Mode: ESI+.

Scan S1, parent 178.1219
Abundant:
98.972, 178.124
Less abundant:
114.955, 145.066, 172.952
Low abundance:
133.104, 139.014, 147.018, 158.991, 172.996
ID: Best ion formula, uncertain: C11H16NO+. This scan alone may not settle the call. tR 264 s.

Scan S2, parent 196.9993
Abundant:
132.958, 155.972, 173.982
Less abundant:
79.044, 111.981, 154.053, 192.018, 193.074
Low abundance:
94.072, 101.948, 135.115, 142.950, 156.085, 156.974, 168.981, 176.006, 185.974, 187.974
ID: Likely inorganic or metal-containing ion. tR 260 s.

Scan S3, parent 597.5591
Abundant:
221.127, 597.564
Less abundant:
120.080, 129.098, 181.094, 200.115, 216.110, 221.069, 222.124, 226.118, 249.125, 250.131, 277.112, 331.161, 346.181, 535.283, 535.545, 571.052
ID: Formula candidates: C36H73N2O4+ (score 0.09, explains 59%). tR 296 s.

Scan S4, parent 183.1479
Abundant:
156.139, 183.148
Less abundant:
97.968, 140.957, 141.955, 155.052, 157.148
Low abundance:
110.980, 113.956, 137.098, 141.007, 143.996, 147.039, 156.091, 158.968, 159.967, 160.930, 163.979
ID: Likely formula C10H18N2O ([M+H]+, ion C10H19N2O+). This scan alone may not settle the call. tR 292 s.
Annotated peaks: m/z 156.139 C9H18NO+ (loss of HCN) | m/z 183.148 precursor

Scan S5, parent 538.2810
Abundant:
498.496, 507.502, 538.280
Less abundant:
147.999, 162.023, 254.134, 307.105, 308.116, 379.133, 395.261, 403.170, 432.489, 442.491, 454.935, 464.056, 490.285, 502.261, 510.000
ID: Composition C26H45NNaO7S+; not identified further. This scan alone may not settle the call. Some main peaks are unassigned, so the spectrum may be mixed. tR 325 s.

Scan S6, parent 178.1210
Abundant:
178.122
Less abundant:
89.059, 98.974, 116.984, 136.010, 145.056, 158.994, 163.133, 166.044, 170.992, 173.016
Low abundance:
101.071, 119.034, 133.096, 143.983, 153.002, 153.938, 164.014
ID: Best ion formula, uncertain: C11H16NO+. This scan alone may not settle the call. Some main peaks are unassigned, so the spectrum may be mixed. tR 268 s.

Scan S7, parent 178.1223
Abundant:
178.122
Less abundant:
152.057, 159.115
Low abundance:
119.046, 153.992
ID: Best ion formula, uncertain: C11H16NO+. tR 302 s.

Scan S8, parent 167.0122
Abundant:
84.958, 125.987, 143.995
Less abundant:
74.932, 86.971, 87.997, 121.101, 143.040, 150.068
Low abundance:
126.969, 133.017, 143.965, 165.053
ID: Likely inorganic or metal-containing ion. tR 307 s.

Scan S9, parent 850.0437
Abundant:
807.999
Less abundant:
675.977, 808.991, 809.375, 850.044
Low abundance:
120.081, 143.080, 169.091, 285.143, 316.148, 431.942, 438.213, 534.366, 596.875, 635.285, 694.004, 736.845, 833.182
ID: Losses from the precursor: C3H6 to 807.999. tR 300 s.

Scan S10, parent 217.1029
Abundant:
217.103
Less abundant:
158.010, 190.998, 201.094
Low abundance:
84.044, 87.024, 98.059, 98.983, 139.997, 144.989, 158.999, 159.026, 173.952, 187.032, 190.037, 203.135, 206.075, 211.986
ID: Unassigned. tR 296 s.

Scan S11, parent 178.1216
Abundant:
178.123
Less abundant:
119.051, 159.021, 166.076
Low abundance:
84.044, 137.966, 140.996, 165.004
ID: Composition C11H16NO+; not identified further. This scan alone may not settle the call. tR 270 s.

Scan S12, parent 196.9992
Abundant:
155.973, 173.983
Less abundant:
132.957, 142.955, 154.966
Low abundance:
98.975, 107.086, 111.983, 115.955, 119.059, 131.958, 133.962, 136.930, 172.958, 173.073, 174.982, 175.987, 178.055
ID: Likely inorganic or metal-containing ion. tR 261 s.

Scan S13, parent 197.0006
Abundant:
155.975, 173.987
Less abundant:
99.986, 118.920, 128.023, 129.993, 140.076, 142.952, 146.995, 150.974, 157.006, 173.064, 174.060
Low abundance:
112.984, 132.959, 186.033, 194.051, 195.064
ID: Best ion formula, uncertain: C7H5N2O3S+. This scan alone may not settle the call. tR 278 s.

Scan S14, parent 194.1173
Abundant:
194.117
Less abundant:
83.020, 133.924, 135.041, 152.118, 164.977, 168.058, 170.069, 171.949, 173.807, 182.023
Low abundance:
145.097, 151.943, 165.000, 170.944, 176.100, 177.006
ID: Best ion formula, uncertain: C11H16NO2+. Some main peaks are unassigned, so the spectrum may be mixed. tR 315 s.

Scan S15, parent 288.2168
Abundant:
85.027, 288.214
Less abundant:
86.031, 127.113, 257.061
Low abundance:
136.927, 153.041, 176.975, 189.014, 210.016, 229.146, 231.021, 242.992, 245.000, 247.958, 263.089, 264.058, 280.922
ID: Composition C15H30NO4+; not identified further. tR 322 s.

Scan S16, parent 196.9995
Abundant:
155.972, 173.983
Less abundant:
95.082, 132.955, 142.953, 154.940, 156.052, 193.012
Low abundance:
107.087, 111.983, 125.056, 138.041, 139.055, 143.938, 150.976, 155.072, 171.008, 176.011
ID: Likely inorganic or metal-containing ion. tR 280 s.

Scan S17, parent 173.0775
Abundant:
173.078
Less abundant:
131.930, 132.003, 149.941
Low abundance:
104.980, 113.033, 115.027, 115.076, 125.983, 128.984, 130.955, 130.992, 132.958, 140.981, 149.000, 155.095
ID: Unassigned. tR 307 s.

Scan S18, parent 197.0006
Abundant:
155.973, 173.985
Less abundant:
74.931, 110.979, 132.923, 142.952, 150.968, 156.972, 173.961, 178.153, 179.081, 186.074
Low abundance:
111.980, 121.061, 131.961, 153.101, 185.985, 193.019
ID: Likely inorganic or metal-containing ion. tR 274 s.

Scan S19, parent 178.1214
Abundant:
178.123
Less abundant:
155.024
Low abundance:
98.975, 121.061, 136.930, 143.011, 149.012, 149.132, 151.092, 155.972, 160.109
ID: Best ion formula, uncertain: C11H16NO+. This scan alone may not settle the call. tR 271 s.

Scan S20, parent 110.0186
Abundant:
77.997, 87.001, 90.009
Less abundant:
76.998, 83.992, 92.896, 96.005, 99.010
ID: Probably not a sample metabolite as such: magnesium adduct ion, MgC2H7O2Na+. This scan alone may not settle the call. tR 326 s.

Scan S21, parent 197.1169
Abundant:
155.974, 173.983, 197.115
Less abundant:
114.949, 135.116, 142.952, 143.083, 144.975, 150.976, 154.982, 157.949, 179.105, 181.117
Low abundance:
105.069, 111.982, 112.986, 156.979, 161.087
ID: Likely formula C11H16O3 ([M+H]+, ion C11H17O3+). Some main peaks are unassigned, so the spectrum may be mixed. tR 266 s.

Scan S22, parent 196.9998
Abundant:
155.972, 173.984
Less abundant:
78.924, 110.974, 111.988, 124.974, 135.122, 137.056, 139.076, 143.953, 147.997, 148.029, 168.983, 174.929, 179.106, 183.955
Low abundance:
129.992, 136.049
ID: Best ion formula, uncertain: C7H5N2O3S+. This scan alone may not settle the call. Some main peaks are unassigned, so the spectrum may be mixed. tR 270 s.

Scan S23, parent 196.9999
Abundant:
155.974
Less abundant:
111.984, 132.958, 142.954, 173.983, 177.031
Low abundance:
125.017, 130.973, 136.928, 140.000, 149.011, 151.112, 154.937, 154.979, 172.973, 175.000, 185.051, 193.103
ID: Best ion formula, uncertain: C7H5N2O3S+. This scan alone may not settle the call. tR 269 s.
Annotated peaks: m/z 111.984 C4H2NOS+ (loss of C3H3NO2) | m/z 125.017 C5H5N2S+ (loss of C2O3)

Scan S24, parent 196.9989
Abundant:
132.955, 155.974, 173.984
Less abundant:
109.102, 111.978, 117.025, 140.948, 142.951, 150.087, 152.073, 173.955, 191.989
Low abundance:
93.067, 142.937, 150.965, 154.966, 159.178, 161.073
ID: Likely inorganic or metal-containing ion. This scan alone may not settle the call. tR 289 s.

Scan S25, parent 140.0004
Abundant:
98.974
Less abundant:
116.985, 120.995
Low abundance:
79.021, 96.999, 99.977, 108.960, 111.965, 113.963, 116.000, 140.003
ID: Likely inorganic or metal-containing ion. tR 270 s.

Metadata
Organism: Mus musculus
Mass spectrometer: maXis
Health: autism spectrum disorder model
Dataset: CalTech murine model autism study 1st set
